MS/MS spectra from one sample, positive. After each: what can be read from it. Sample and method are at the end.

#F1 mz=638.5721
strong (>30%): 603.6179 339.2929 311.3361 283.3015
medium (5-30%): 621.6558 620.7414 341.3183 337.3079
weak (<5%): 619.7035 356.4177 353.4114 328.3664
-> Best ion formula, uncertain: C39H76NO5+. Much of the strong signal is not assigned to this ion. Retention time: 1410 s.

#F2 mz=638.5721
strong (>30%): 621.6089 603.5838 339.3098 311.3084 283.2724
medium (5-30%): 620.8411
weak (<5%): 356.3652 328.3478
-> Ion formula C39H76NO5+; adduct and structure open. This scan alone may not settle the call. Much of the strong signal is not assigned to this ion. Retention time: 1402 s.

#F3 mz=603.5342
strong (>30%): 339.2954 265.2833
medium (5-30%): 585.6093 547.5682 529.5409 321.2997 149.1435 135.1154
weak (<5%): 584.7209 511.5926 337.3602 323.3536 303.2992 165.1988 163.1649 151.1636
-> Best ion formula, uncertain: C39H71O4+. Much of the strong signal is not assigned to this ion. Retention time: 1403 s.

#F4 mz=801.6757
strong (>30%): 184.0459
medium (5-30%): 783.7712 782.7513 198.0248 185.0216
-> Best ion formula, uncertain: C46H92N2O6P+. The selected precursor is its M+2 isotope peak. Retention time: 1381 s.

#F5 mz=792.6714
strong (>30%): 264.2689 [C18H34N+]
medium (5-30%): 282.2797 [C18H36NO+] 265.2723 252.2694 [C17H34N+]
weak (<5%): 630.6203 614.6247 [C42H80NO+ (C6H10O6 lost)] 612.6097
-> Likely the lipid HexCer 42:2;O2 (C48H91NO8, [M+H-H2O]+). Retention time: 1408 s.

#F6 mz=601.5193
strong (>30%): 601.5201 [precursor]
medium (5-30%): 545.4941 [C36H65O3+ (C3H4O lost)] 527.4836 [C36H63O2+ (C3H6O2 lost)] 265.2531 [C18H33O+] 263.2375 [C18H31O+] 245.2270 [C18H29+] 163.1484 [C12H19+] 149.1328 [C11H17+] 137.1328 [C10H17+] 135.1171 [C10H15+] 123.1170 [C9H15+] 121.1013 [C9H13+] 109.1013 [C8H13+] 107.0856 [C8H11+] 97.1011 [C7H13+] 95.0854 [C7H11+] 93.0698 [C7H9+]
weak (<5%): 546.4969 509.4720 [C36H61O+ (C3H8O3 lost)] 247.2425 [C18H31+] 175.1484 [C13H19+] 165.1642 [C12H21+] 161.1328 [C12H17+] 151.1484 [C11H19+] 147.1172 [C11H15+] 133.1014 [C10H13+] 119.0856 [C9H11+] 111.1169 [C8H15+]
-> Best ion formula, uncertain: C39H69O4+. Retention time: 1348 s.

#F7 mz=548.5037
strong (>30%): 149.0598 [C9H9O2+] 107.0490 [C7H7O+]
medium (5-30%): 530.5308 426.3215 264.2690 [C18H34N+] 167.0702 [C9H11O3+] 163.1119 [C11H15O+]
weak (<5%): 307.6968 307.3845 219.1759 170.2163 156.8747 131.1057 129.1016
-> [M+NH4]+ of C35H62O3; probably Irganox 1076, CCCCCCCCCCCCCCCCCCOC(=O)CCc1cc(C(C)(C)C)c(O)c(C(C)(C)C)c1 or a near isomer. Retention time: 1405 s.
Candidates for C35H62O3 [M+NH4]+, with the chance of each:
80% Irganox 1076, CCCCCCCCCCCCCCCCCCOC(=O)CCc1cc(C(C)(C)C)c(O)c(C(C)(C)C)c1
20% other

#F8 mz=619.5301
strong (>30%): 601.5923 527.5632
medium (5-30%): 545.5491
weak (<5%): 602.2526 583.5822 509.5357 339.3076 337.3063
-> Reads as inorganic or metal-containing ion. Retention time: 1351 s.

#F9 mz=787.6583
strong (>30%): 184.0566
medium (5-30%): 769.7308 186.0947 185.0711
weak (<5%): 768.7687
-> Best ion formula, uncertain: C45H90N2O6P+. The selected precursor is its M+2 isotope peak. Retention time: 1330 s.

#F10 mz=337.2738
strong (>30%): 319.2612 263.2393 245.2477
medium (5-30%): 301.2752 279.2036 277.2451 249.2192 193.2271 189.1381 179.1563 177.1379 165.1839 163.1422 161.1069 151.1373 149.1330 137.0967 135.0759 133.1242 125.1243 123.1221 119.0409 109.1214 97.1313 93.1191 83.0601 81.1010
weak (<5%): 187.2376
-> Best ion formula, uncertain: C21H37O3+. Retention time: 1350 s.

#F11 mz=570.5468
strong (>30%): 570.5481 [precursor]
medium (5-30%): 272.2969 254.2865 225.2218 [C15H29O+] 149.1328 [C11H17+] 135.1171 [C10H15+] 123.1170 [C9H15+] 121.1013 [C9H13+] 109.1012 [C8H13+] 97.1014 [C7H13+] 95.0854 [C7H11+]
weak (<5%): 299.2583 [C18H35O3+] 207.2110 [C15H27+] 172.2080 163.1483 [C12H19+] 158.1925 153.1277 [C10H17O+] 151.1484 [C11H19+] 139.1116 [C9H15O+] 137.1329 [C10H17+] 125.1332 [C9H17+] 111.1173 [C8H15+] 111.0806 [C7H11O+] 110.1077 107.0856 [C8H11+] 103.1389 96.0919 93.0698 [C7H9+]
-> Best ion formula, uncertain: C35H72NO4+. This scan alone may not settle the call. Retention time: 1361 s.

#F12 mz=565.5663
strong (>30%): 327.3378 [C20H43N2O+] 310.3112 [C20H40NO+] 299.3066 [C18H39N2O+] 282.2799 [C18H36NO+]
medium (5-30%): 311.3147 309.3273 [C20H41N2+] 283.2832 281.2961 [C18H37N2+]
weak (<5%): 328.3410 300.3102
-> [M+H]+ of C36H72N2O2; probably N-[2-(hexadecanoylamino)ethyl]octadecanamide, CCCCCCCCCCCCCCCCCC(=O)NCCNC(=O)CCCCCCCCCCCCCCC or a near isomer. Class: Fatty Acyls. Retention time: 1369 s.
Candidates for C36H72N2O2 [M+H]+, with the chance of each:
73% N-[2-(hexadecanoylamino)ethyl]octadecanamide, CCCCCCCCCCCCCCCCCC(=O)NCCNC(=O)CCCCCCCCCCCCCCC
27% other

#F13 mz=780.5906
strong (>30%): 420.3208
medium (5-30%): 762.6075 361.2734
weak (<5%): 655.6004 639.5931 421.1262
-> Best ion formula, uncertain: C45H83NO7P+. This scan alone may not settle the call. Retention time: 1386 s.

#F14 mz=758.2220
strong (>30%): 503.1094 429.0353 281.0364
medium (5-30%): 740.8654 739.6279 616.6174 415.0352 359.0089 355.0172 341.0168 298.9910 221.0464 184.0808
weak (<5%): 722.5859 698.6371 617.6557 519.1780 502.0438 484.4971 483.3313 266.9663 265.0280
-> Reads as siloxane background ion. This scan alone may not settle the call. Retention time: 1367 s.

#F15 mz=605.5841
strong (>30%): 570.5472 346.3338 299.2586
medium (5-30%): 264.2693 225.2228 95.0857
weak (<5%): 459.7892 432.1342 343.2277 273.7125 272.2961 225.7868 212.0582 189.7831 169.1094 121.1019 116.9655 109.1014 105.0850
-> Losses from the precursor: H2O + NH3 to 570.5472. Small ions: 95.0857 C7H11+. Retention time: 1360 s.

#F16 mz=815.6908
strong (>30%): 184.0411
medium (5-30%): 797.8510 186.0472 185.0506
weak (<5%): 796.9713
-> Best ion formula, uncertain: C47H94N2O6P+. The selected precursor is its M+2 isotope peak. Retention time: 1405 s.

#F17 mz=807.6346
strong (>30%): 748.5632 [C42H80NNaO6P+ (C3H9N lost)] 624.5698
medium (5-30%): 146.9821 [C2H5NaO4P+]
weak (<5%): 807.6368 [precursor] 602.5886 584.5780
-> A weak lead: SM 40:2;O2, C45H89N2O6P, [M+Na]+. Retention time: 1340 s.

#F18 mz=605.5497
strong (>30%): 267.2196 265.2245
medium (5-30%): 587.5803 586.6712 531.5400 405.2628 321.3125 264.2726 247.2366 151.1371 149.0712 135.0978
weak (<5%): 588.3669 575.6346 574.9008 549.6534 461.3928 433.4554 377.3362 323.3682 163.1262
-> Best ion formula, uncertain: C39H73O4+. Retention time: 1341 s.

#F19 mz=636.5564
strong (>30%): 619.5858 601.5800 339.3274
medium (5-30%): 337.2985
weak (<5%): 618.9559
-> Best ion formula, uncertain: C39H74NO5+. This scan alone may not settle the call. Much of the strong signal is not assigned to this ion. Retention time: 1348 s.

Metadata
Source: Homo sapiens
Mass spectrometer: LTQ Velos ETD
Study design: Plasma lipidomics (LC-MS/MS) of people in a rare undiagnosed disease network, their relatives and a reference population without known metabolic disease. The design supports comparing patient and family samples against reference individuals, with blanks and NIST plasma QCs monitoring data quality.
Method: LC-MS/MS lipidomics positive mode
Material: blood plasma
Clinical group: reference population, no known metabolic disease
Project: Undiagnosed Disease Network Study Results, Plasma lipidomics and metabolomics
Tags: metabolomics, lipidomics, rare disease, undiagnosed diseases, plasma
